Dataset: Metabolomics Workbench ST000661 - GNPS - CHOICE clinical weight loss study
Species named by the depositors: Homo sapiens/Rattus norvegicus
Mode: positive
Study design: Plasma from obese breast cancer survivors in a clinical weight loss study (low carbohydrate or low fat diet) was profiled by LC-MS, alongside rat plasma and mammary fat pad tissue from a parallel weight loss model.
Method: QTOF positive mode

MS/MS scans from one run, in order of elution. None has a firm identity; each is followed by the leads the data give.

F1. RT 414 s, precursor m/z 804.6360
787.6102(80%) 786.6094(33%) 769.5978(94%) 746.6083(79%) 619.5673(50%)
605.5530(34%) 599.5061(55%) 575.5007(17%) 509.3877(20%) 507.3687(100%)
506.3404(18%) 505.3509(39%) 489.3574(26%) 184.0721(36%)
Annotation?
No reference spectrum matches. No formula scored well. Precursor loses NH3 to 787.6102, H2O + NH3 to 769.5978.

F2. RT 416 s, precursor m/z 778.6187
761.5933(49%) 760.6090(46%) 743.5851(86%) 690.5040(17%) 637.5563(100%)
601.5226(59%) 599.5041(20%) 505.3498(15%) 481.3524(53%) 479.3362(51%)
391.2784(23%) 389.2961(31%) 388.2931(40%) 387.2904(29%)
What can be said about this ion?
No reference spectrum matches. No formula scored well. Precursor loses NH3 to 761.5933, H2O to 760.6090, H2O + NH3 to 743.5851.

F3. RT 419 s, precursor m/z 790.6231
790.6169(100%)[C47H84NO8+ precursor] 772.6100(30%)[C47H82NO7+ loss of H2O] 755.5837(5%)[C47H79O7+ loss of H2O + NH3] 605.5506(78%)[C39H73O4+] 601.5184(30%)[C39H69O4+]
575.5060(6%)[C37H67O4+] 184.0747(8%)
What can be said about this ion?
Ion formula probably C47H84NO8+.

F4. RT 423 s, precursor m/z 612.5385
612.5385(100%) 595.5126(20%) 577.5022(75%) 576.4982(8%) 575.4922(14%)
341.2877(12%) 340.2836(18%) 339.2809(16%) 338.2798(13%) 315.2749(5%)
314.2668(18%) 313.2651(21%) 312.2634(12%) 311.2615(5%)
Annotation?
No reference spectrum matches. No formula scored well. Precursor loses NH3 to 595.5126, H2O + NH3 to 577.5022.

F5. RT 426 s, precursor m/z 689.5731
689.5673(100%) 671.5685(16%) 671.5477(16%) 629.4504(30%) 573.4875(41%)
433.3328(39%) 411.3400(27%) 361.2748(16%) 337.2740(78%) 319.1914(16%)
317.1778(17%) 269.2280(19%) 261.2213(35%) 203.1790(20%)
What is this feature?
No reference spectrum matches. No formula scored well.

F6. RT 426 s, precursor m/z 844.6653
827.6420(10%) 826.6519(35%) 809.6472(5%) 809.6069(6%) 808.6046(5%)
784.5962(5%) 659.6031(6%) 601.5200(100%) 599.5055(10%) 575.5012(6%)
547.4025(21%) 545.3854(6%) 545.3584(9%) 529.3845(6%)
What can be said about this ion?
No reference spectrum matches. No formula scored well. Precursor loses NH3 to 827.6420, H2O to 826.6519.

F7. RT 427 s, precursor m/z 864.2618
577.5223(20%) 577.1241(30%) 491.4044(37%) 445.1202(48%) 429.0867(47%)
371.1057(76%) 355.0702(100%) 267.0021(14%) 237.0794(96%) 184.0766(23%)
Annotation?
Reads as siloxane background ion.

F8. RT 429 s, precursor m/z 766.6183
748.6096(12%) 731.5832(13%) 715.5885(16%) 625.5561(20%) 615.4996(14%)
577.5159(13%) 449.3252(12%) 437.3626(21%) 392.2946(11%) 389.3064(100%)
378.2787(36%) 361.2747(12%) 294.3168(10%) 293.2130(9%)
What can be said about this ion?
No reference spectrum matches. No formula scored well. Precursor loses H2O to 748.6096, H2O + NH3 to 731.5832.

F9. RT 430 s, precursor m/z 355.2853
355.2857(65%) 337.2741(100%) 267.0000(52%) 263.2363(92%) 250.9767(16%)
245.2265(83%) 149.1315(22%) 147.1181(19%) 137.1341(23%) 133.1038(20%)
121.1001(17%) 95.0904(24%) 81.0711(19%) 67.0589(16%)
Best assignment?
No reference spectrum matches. Candidate ion formulas, none certain: C21H39O4+ (score 0.93, explains 44%). If right, neutral C21H38O4, [M+H]+. If C21H39O4+: peaks explained: 337.2741 C21H37O3+, 263.2363 C18H31O+, 245.2265 C18H29+, 147.1181 C11H15+. Precursor loses H2O to 337.2741.

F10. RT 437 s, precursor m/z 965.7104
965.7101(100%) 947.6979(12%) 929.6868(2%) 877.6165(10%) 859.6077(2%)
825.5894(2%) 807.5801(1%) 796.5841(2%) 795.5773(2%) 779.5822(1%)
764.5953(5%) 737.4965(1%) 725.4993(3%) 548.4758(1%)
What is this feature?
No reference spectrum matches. No formula scored well. Precursor loses H2O to 947.6979, 2 H2O to 929.6868.

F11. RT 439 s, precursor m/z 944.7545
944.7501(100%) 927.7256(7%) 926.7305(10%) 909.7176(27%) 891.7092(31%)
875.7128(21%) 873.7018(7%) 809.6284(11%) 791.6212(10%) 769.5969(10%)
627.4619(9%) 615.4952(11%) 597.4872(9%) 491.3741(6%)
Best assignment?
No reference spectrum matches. No formula scored well. Precursor loses NH3 to 927.7256, H2O + NH3 to 909.7176.

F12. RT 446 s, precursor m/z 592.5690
592.5658(16%)[C38H74NO3+ precursor] 574.5559(100%)[C38H72NO2+ loss of H2O] 556.5459(12%)[C38H70NO+ loss of 2 H2O] 280.2639(11%)[C18H34NO+] 264.2682(7%)[C18H34N+]
262.2526(76%)[C18H32N+] 250.2525(7%)[C17H32N+]
Which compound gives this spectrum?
Tentatively the lipid Cer 38:2;O2 (C38H73NO3, [M+H]+).

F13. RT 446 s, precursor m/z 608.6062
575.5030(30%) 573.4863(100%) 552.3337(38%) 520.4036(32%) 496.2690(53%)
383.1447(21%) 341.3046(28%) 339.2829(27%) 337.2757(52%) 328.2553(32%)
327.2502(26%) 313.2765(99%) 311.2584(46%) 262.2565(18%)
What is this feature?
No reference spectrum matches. No formula scored well.

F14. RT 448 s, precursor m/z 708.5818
708.5782(85%)[C42H78NO7+ precursor] 575.5032(100%)[C37H67O4+] 437.3257(6%)[C26H45O5+] 435.3105(48%)[C26H43O5+] 411.3099(31%)[C24H43O5+]
409.2946(5%)[C24H41O5+]
Best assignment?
Ion C42H78NO7+, likely [M+NH4]+ of C42H74O7; structure open.

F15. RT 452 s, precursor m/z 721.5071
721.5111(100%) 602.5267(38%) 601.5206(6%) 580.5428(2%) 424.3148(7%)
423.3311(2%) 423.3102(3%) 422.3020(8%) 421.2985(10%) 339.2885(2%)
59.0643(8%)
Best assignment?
Ion formula probably C44H70N2O4P+. Another ion of the same compound would help confirm this.

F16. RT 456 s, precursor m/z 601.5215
601.5199(100%)[C39H69O4+ precursor] 599.6151(7%) 545.4937(8%)[C36H65O3+ loss of C3H4O] 527.4833(5%)[C36H63O2+ loss of C3H6O2] 412.3512(9%)
411.3477(4%)[C25H47O4+] 384.3200(5%) 339.2903(5%)[C21H39O3+] 265.2528(6%)[C18H33O+] 263.2374(7%)[C18H31O+]
135.1173(4%)[C10H15+] 121.1019(4%)[C9H13+] 95.0871(4%) 81.0723(3%)
Identity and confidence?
Ion formula probably C39H69O4+. Another ion of the same compound would help confirm this.

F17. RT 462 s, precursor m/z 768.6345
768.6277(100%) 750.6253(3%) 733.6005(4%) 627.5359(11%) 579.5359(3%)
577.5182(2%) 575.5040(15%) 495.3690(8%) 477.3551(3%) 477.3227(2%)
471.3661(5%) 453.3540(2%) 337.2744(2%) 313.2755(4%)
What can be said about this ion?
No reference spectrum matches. No formula scored well. Precursor loses H2O to 750.6253, H2O + NH3 to 733.6005.

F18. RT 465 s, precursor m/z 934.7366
934.7352(100%)[C55H100NO10+ precursor] 899.6974(3%)[C55H95O9+ loss of H2O + NH3] 883.7036(9%) 865.6934(18%) 823.6831(7%)[C53H91O6+]
811.6819(4%)[C52H91O6+] 627.4630(8%) 603.4615(8%)[C37H63O6+] 601.4472(3%)[C37H61O6+] 575.5042(28%)[C37H67O4+]
573.4720(3%)[C33H65O7+] 549.4850(5%) 547.4692(3%) 291.1966(3%)[C18H27O3+]
What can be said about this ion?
Ion formula probably C55H100NO10+. Another ion of the same compound would help confirm this.

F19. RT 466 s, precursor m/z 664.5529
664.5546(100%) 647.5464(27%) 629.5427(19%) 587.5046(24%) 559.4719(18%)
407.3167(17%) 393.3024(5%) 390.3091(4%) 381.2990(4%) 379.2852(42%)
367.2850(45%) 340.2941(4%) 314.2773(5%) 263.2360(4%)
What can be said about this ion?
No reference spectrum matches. Candidate ion formulas, none certain: C40H74NO6+ (score 0.73, explains 84%). If C40H74NO6+: assigned ions: 587.5046 C38H67O4+, 559.4719 C36H63O4+, 407.3167 C25H43O4+, 393.3024 C24H41O4+, 381.2990 C23H41O4+, 379.2852 C23H39O4+, 367.2850 C22H39O4+, 263.2360 C18H31O+.

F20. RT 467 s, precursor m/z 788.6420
788.6393(100%)[C48H86NO7+ precursor] 771.6135(14%)[C48H83O7+ loss of NH3] 753.6044(3%)[C48H81O6+ loss of H2O + NH3] 616.5037(2%) 603.5339(3%)[C39H71O4+]
599.5039(27%)[C39H67O4+] 517.3926(3%)[C32H53O5+] 493.3921(4%)[C30H53O5+] 491.3742(60%)[C30H51O5+] 489.3578(5%)[C30H49O5+]
184.0733(8%)[C9H12O4+•]
Identity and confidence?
Ion formula probably C48H86NO7+.

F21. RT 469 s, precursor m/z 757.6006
757.5942(100%)[C47H81O7+ precursor] 739.5958(7%) 578.5192(3%) 575.5032(9%)[C37H67O4+] 549.4883(2%)[C35H65O4+]
529.3845(2%) 503.3691(3%) 501.3568(31%)[C31H49O5+] 477.3569(13%)[C29H49O5+] 475.3419(3%)[C29H47O5+]
391.2891(2%) 339.2928(2%) 337.2740(3%)[C21H37O3+] 313.2730(2%)[C19H37O3+]
What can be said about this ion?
Ion formula probably C47H81O7+.

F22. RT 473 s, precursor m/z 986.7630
986.7659(100%)[C59H104NO10+ precursor] 968.7536(3%)[C59H102NO9+ loss of H2O] 951.7289(3%)[C59H99O9+ loss of H2O + NH3] 935.7338(6%) 917.7244(9%)
875.7108(2%)[C57H95O6+] 863.7091(2%)[C56H95O6+] 655.4926(8%)[C41H67O6+] 653.4793(3%)[C41H65O6+] 601.5192(32%)[C39H69O4+]
600.5048(6%) 599.5035(10%)[C39H67O4+] 575.5046(3%)[C37H67O4+] 337.2745(2%)[C21H37O3+]
Identity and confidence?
Ion formula probably C59H104NO10+.

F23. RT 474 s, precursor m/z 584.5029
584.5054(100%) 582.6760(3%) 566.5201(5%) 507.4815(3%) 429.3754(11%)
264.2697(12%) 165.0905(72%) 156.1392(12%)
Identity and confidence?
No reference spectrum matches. Candidate ion formulas, none certain: C38H66NO3+ (score 0.61, explains 64%). If right, neutral C38H65NO3, [M+H]+. If C38H66NO3+: fragments: 429.3754 C29H49O2+, 264.2697 C18H34N+, 165.0905 C10H13O2+, 156.1392 C9H18NO+.

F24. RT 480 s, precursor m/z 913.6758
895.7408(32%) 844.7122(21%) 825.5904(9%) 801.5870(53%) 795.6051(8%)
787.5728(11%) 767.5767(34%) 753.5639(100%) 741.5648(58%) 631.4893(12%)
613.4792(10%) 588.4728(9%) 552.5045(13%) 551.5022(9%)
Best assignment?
Ion formula probably C52H95N2NaO7P+. Another ion of the same compound would help confirm this.

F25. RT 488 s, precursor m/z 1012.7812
1012.7819(100%)[C61H106NO10+ precursor] 977.7448(2%)[C61H101O9+ loss of H2O + NH3] 961.7519(8%) 943.7407(13%) 901.7273(5%)[C59H97O6+]
889.7264(3%)[C58H97O6+] 681.5082(14%)[C43H69O6+] 663.4977(2%)[C43H67O5+] 627.5331(2%)[C41H71O4+] 625.4880(2%)[C33H69O10+]
601.5175(6%)[C39H69O4+] 599.5026(18%)[C39H67O4+] 345.2456(2%) 337.2746(2%)[C21H37O3+]
What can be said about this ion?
Ion formula probably C61H106NO10+.

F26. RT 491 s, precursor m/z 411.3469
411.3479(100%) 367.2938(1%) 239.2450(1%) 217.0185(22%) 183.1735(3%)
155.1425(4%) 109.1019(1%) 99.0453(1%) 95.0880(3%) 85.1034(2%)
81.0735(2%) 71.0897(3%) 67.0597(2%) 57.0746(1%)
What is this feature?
Ion formula probably C25H47O4+. Possibly formed in the source.

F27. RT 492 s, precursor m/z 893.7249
893.7238(100%)[C57H97O7+ precursor] 875.7132(15%)[C57H95O6+ loss of H2O] 779.6187(6%)[C50H83O6+] 769.5986(2%)[C48H81O7+] 615.5001(2%)[C39H67O5+]
613.4832(27%)[C39H65O5+] 611.4684(3%)[C39H63O5+] 599.5046(10%)[C39H67O4+] 595.4717(2%)[C39H63O4+] 337.2739(1%)[C21H37O3+]
277.2165(2%)[C18H29O2+]
Best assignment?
Ion formula probably C57H97O7+.

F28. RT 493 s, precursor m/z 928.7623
928.7593(100%)[C57H102NO8+ precursor] 911.7333(4%)[C57H99O8+ loss of NH3] 910.7440(10%) 893.7252(40%)[C57H97O7+ loss of H2O + NH3] 875.7150(16%)[C57H95O6+ loss of 2 H2O + NH3]
793.6341(4%) 779.6216(4%) 769.5995(21%)[C48H81O7+] 615.4989(3%)[C39H67O5+] 613.4842(41%)[C39H65O5+]
599.5050(26%)[C39H67O4+] 531.4059(4%)[C33H55O5+] 491.3737(5%)[C30H51O5+] 489.3577(5%)[C30H49O5+]
What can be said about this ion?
Ion formula probably C57H102NO8+.

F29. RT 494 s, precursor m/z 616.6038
616.6024(100%)[C41H78NO2+ precursor] 598.5906(16%)[C41H76NO+ loss of H2O] 586.5930(4%)[C40H76NO+ loss of CH2O] 581.5406(17%) 343.3134(4%)
342.3087(6%) 314.2770(5%) 280.2643(13%)[C18H34NO+] 262.2538(84%)[C18H32N+] 250.2534(8%)[C17H32N+]
What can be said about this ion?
Likely the lipid Cer 41:2;O2 (C41H79NO3, [M+H-H2O]+).
